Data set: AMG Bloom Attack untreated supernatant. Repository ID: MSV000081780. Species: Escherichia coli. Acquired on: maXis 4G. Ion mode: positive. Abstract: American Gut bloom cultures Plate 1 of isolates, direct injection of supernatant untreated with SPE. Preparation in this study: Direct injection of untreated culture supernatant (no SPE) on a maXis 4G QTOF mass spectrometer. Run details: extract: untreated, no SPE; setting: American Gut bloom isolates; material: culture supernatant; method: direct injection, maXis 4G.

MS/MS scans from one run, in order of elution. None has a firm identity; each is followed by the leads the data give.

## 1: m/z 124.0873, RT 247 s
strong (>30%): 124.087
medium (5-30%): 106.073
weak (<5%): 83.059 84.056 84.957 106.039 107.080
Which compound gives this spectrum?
Best ion formula, uncertain: C6H10N3+.

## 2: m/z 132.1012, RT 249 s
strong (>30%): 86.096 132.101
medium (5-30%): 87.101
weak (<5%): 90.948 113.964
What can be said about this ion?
Losses from the precursor: CH2O2 to 86.096. By mass alone: 86.096 C5H12N+. Often a marker: 86.096 (leucine or isoleucine immonium); isomers are possible. Formula: undetermined. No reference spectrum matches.

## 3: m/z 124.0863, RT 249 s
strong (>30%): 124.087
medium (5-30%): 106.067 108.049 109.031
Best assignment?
Best ion formula, uncertain: C6H10N3+. A better scan would help confirm this.

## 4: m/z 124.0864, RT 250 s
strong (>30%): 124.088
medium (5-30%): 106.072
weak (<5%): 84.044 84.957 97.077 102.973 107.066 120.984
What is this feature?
The ion is C6H10N3+. A better scan would help confirm this.

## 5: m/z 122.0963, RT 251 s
strong (>30%): 105.070 [C8H9+]
medium (5-30%): 122.096 [C8H12N+ precursor]
weak (<5%): 79.051 103.058
What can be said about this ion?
Best ion formula, uncertain: C8H12N+.

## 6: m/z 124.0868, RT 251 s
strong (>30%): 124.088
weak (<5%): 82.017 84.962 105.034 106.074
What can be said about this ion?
The ion is C6H10N3+. A better scan would help confirm this.

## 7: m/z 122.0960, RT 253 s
strong (>30%): 105.070 [C8H9+]
medium (5-30%): 105.035 122.095 [C8H12N+ precursor]
weak (<5%): 98.022 99.947 106.062
Annotation?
The ion is C8H12N+. Class: Benzene and substituted derivatives. A better scan would help confirm this.

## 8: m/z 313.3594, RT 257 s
strong (>30%): 296.331 [C20H42N+] 313.358 [C20H45N2+ precursor]
medium (5-30%): 236.935 297.337
weak (<5%): 141.127 224.127 227.042 260.031 269.128 291.011
Which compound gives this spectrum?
Best ion formula, uncertain: C20H45N2+.

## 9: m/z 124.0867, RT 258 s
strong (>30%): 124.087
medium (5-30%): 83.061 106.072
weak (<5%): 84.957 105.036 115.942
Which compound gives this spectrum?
The ion is C6H10N3+. A better scan would help confirm this.

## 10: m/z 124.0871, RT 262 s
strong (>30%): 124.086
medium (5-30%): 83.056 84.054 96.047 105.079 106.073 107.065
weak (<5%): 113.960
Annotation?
Best ion formula, uncertain: C6H10N3+.

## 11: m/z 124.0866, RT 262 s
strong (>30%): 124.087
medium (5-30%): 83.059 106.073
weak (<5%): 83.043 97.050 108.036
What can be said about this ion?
The ion is C6H10N3+. A better scan would help confirm this.

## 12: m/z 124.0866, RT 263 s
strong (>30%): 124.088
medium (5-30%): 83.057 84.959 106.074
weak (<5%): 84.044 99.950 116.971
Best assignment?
The ion is C6H10N3+. A better scan would help confirm this.

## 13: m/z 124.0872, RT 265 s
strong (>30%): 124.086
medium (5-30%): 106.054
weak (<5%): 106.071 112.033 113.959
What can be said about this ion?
The ion is C6H10N3+. A better scan would help confirm this.

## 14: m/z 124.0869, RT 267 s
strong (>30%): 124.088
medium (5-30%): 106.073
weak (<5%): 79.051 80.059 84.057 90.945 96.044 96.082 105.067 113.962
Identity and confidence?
Best ion formula, uncertain: C6H10N3+. A better scan would help confirm this.

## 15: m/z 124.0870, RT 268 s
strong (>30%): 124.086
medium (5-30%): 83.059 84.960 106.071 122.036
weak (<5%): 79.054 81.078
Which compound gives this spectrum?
The ion is C6H10N3+. A better scan would help confirm this.
